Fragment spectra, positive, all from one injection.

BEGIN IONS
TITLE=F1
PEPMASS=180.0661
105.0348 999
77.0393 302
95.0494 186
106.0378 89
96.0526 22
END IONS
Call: Best ion formula, uncertain: C9H10NO3+. This spectrum alone may not be enough to confirm it. Elutes at 1.3 min.
Peaks: 105.0348 C7H5O+ (C2H5NO2 lost); 95.0494 C6H7O+ (C3H3NO2 lost); 77.0393 C6H5+

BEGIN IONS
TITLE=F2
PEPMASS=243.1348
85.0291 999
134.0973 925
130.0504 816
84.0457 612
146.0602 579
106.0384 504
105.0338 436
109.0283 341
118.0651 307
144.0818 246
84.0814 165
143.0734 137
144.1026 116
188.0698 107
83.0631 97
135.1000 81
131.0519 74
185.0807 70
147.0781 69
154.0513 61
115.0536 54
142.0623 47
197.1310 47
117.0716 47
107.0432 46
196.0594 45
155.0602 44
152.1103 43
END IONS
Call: Best ion formula, uncertain: C11H19N2O4+. A better scan would help confirm this. Elutes at 1.4 min.
Peaks: 185.0807 C9H13O4+ (C2H6N2 lost); 155.0602 C10H7N2+ (CH12O4 lost); 154.0513 C7H8NO3+ (C4H11NO lost); 146.0602 C9H8NO+ (C2H11NO3 lost); 144.1026 C7H14NO2+ (C4H5NO2 lost); 144.0818 C10H10N+ (CH9NO4 lost); 143.0734 C10H9N+•; 134.0973 C9H12N+; 130.0504 C5H8NO3+; 118.0651 C8H8N+; 115.0536 C9H7+; 109.0283 C6H5O2+; 105.0338 C7H5O+; 85.0291 C4H5O2+; 84.0814 C5H10N+

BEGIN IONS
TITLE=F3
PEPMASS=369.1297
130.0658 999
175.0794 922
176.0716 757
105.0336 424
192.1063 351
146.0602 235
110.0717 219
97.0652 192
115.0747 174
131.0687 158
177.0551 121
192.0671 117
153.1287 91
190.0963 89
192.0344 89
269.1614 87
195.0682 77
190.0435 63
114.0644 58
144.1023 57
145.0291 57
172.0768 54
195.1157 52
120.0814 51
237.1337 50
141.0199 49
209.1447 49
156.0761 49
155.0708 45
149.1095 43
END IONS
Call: Best ion formula, uncertain: C16H21N2O8+. This spectrum alone may not be enough to confirm it. Elutes at 1.4 min.
Peaks: 192.0671 C10H10NO3+; 177.0551 C10H9O3+; 176.0716 C10H10NO2+; 172.0768 C11H10NO+; 155.0708 C8H11O3+; 153.1287 C10H17O+; 146.0602 C9H8NO+; 145.0291 C9H5O2+; 144.1023 C7H14NO2+; 130.0658 C9H8N+; 120.0814 C8H10N+; 105.0336 C7H5O+; 97.0652 C6H9O+
Structure candidates for C16H17NO8 [M+NH4]+, most likely first: Indolylacetylglucuronide, O=C(Cc1c[nH]c2ccccc12)OC1OC(C(=O)O)C(O)C(O)C1O: 0.18; something else: 0.82

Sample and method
Species: Homo sapiens
Acquired on: maXis
Treatment: storage in fridge for 24 hours
Material: urine
Study: Urine Storage Study 5.16.22
MassIVE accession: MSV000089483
